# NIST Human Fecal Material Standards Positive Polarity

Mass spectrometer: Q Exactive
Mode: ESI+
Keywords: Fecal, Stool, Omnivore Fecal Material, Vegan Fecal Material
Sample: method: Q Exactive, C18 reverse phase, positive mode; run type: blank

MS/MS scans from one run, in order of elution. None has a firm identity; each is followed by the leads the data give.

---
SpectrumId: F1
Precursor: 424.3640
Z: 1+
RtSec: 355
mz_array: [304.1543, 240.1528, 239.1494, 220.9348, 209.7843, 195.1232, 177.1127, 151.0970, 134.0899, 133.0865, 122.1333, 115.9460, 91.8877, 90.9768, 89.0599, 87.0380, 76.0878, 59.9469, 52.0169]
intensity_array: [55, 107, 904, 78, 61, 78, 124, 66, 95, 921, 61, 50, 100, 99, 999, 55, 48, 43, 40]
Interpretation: Likely Laureth-5, CCCCCCCCCCCCOCCOCCOCCOCCOCCO or a close isomer (C22H46O6, [M+NH4]+).
Annotated peaks: m/z 239.1494 C10H23O6+ | m/z 195.1232 C8H19O5+ | m/z 151.0970 C6H15O4+
Candidates for C22H46O6 [M+NH4]+, with the chance of each: Laureth-5, CCCCCCCCCCCCOCCOCCOCCOCCOCCO: 0.48 | CCCCCCCCCCC(C)OCCOCCOCCOCCOCCO: 0.17 | CCCCCCCCCC(CC)OCCOCCOCCOCCOCCO: 0.09 | CCCCCCCC(CCCC)OCCOCCOCCOCCOCCO: 0.04 | not listed: 0.22

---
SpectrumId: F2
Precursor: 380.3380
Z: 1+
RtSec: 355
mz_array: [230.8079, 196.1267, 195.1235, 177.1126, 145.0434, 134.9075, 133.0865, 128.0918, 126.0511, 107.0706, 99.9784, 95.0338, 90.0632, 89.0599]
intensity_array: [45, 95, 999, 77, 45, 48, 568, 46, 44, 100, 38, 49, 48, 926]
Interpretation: Tentatively 3,6,9,12-Tetraoxatetracosan-1-ol, CCCCCCCCCCCCOCCOCCOCCOCCO or a related isomer (C20H42O5, [M+NH4]+).
Annotated peaks: m/z 195.1235 C8H19O5+ | m/z 107.0706 C4H11O3+ | m/z 95.0338 C2H7O4+
Candidates for C20H42O5 [M+NH4]+, with the chance of each: 3,6,9,12-Tetraoxatetracosan-1-ol, CCCCCCCCCCCCOCCOCCOCCOCCO: 0.69 | 2-[2-[2-(2-dodecan-2-yloxyethoxy)ethoxy]ethoxy]ethanol, CCCCCCCCCCC(C)OCCOCCOCCOCCO: 0.09 | 2-[2-[2-(2-dodecan-3-yloxyethoxy)ethoxy]ethoxy]ethanol, CCCCCCCCCC(CC)OCCOCCOCCOCCO: 0.06 | not listed: 0.16

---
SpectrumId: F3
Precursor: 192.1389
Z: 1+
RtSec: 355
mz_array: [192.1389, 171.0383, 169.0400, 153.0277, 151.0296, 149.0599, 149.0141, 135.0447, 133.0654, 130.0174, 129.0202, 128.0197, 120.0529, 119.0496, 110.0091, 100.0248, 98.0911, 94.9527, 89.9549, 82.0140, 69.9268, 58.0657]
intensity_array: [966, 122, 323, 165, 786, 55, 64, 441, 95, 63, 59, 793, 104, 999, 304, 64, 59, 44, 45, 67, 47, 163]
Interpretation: Tentatively DEET, CCN(CC)C(=O)c1cccc(C)c1 (C12H17NO, [M+H]+). Some main peaks are unassigned, so the spectrum may be mixed.

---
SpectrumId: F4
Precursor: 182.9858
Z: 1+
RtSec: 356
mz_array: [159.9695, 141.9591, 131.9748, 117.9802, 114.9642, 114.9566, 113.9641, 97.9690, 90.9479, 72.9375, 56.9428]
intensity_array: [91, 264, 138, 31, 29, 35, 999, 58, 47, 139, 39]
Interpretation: Likely inorganic or metal-containing ion.

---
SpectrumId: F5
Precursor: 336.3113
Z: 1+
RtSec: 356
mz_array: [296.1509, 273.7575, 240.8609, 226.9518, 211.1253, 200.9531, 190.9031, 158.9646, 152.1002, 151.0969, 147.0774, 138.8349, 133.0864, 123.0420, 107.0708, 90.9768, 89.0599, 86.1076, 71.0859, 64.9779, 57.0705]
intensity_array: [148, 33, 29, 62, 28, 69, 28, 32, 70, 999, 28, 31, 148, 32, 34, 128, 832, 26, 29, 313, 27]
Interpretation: Tentatively Triethylene Glycol Monododecyl Ether, CCCCCCCCCCCCOCCOCCOCCO or a related isomer (C18H38O4, [M+NH4]+).
Annotated peaks: m/z 151.0969 C6H15O4+
Candidates for C18H38O4 [M+NH4]+, with the chance of each: Triethylene Glycol Monododecyl Ether, CCCCCCCCCCCCOCCOCCOCCO: 0.66 | 2-[2-(2-dodecan-3-yloxyethoxy)ethoxy]ethanol, CCCCCCCCCC(CC)OCCOCCOCCO: 0.04 | 2-[2-(2-dodecan-2-yloxyethoxy)ethoxy]ethanol, CCCCCCCCCCC(C)OCCOCCOCCO: 0.04 | not listed: 0.26

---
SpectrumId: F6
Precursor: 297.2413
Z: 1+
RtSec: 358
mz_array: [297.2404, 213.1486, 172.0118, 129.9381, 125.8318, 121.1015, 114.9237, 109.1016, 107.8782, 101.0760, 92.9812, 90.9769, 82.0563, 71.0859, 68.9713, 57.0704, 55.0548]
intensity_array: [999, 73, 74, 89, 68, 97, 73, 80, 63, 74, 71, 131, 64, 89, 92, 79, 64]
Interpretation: Best ion formula, uncertain: C16H34NaO3+. Another ion of the same compound would help confirm this.

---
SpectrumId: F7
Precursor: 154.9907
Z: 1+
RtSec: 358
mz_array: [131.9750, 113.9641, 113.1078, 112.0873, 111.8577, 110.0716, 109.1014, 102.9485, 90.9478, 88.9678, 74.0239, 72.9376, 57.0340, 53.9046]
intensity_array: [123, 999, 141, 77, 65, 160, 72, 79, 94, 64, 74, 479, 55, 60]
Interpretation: Likely inorganic or metal-containing ion.

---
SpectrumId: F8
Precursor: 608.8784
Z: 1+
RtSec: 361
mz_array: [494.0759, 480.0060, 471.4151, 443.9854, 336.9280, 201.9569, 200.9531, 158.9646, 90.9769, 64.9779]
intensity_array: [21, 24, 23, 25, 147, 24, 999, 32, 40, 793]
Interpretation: Likely inorganic or metal-containing ion.

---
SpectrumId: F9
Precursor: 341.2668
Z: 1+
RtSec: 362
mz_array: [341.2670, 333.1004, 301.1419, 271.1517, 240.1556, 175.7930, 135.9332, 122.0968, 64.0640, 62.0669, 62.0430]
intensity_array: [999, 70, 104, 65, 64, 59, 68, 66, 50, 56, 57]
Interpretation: Best ion formula, uncertain: C18H38NaO4+. Another ion of the same compound would help confirm this.

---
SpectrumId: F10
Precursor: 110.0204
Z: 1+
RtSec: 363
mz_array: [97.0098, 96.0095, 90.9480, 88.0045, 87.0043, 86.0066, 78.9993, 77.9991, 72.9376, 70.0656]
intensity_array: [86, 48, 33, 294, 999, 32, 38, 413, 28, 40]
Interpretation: Likely magnesium adduct ion: MgC2H4N3O+.

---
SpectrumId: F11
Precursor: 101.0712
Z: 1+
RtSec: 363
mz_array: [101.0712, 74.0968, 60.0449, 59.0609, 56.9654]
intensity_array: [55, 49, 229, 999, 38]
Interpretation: C4H9N2O+; most likely C4H8N2O as [M+H]+. No structure assigned.
Annotated peaks: m/z 101.0712 C4H9N2O+ (precursor) | m/z 60.0449 C2H6NO+ | m/z 59.0609 C2H7N2+
Candidates for C4H8N2O [M+H]+, with the chance of each: N-(1-aminoethenyl)acetamide, C=C(N)NC(C)=O: 0.19 | N-(methyliminomethyl)acetamide, CN=CNC(C)=O: 0.07 | not listed: 0.74

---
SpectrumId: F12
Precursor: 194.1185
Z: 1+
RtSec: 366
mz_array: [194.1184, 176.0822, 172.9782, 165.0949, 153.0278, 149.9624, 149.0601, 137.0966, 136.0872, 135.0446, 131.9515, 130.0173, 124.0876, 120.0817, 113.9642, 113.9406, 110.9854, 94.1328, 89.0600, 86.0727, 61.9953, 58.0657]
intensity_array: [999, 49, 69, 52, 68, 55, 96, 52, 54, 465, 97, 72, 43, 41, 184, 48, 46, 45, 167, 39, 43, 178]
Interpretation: Best ion formula, uncertain: C11H16NO2+.
Annotated peaks: m/z 194.1184 C11H16NO2+ (precursor) | m/z 149.0601 C9H9O2+ | m/z 137.0966 C9H13O+ | m/z 135.0446 C8H7O2+ | m/z 120.0817 C8H10N+ | m/z 58.0657 C3H8N+

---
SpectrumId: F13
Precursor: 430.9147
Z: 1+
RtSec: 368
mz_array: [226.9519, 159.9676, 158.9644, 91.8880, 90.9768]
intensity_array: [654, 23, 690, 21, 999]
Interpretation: Likely salt cluster ion: C6H6O12Na7+.

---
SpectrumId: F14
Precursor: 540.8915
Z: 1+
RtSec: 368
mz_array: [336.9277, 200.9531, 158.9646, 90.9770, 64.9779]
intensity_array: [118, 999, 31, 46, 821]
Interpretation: Likely inorganic or metal-containing ion.

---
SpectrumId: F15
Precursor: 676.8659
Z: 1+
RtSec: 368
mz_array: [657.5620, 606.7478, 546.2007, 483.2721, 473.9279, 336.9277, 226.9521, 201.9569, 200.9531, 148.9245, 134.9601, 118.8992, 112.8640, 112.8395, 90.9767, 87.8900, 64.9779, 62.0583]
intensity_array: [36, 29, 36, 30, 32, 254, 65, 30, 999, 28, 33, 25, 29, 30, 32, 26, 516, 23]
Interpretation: Likely inorganic or metal-containing ion.

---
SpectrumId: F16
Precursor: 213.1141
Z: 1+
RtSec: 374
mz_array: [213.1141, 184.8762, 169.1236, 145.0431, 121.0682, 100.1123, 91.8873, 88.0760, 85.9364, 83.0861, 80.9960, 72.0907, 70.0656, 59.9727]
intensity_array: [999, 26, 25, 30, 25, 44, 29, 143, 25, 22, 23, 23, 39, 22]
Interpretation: Mass differences fit CO2 to 169.1236. Fragments with one fitting formula: 100.1123 C6H14N+, 83.0861 C6H11+, 70.0656 C4H8N+. Formula: undetermined. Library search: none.

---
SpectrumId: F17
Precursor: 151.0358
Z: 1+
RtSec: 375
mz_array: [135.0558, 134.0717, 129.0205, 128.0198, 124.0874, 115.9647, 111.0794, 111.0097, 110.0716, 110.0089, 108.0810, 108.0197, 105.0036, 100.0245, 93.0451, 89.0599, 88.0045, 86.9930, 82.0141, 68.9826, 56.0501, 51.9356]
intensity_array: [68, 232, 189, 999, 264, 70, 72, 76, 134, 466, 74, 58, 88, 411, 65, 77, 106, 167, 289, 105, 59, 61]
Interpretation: Likely magnesium adduct ion: MgC5H7N2O2+.

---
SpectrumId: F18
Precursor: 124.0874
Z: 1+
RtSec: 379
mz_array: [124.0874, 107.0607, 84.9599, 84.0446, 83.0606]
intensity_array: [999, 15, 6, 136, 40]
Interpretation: C6H10N3+; most likely C6H9N3 as [M+H]+. No structure assigned.

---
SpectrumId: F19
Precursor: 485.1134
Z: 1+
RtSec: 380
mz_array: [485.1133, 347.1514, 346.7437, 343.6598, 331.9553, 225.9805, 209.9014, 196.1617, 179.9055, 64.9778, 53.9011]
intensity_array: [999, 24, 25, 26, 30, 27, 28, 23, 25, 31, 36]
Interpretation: Ion formula C23H21F3N2NaO3S+; adduct and structure open. Another ion of the same compound would help confirm this.

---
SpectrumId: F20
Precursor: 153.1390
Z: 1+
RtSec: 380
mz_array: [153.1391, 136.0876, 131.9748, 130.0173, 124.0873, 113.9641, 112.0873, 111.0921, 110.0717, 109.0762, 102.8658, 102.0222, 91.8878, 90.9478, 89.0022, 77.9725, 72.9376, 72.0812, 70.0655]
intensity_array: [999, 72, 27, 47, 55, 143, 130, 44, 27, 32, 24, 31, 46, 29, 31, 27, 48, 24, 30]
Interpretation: Ion formula C9H17N2+; adduct and structure open. Another ion of the same compound would help confirm this.

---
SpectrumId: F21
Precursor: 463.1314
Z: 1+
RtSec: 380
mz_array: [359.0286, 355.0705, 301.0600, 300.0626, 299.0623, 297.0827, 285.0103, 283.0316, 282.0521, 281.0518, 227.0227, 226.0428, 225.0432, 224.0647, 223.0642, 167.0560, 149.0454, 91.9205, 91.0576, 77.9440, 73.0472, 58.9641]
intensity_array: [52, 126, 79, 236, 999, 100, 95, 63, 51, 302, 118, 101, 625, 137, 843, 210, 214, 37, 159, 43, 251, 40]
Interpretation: Formula: undetermined. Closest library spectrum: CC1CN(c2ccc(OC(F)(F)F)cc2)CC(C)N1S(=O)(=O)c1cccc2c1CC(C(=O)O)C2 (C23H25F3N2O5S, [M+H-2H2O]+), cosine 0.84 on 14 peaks; too weak to name it.

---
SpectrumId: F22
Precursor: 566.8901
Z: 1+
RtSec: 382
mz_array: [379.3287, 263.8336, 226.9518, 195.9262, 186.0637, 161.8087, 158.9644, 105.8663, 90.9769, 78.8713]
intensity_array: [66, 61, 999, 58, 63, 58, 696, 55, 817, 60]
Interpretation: Likely inorganic or metal-containing ion.
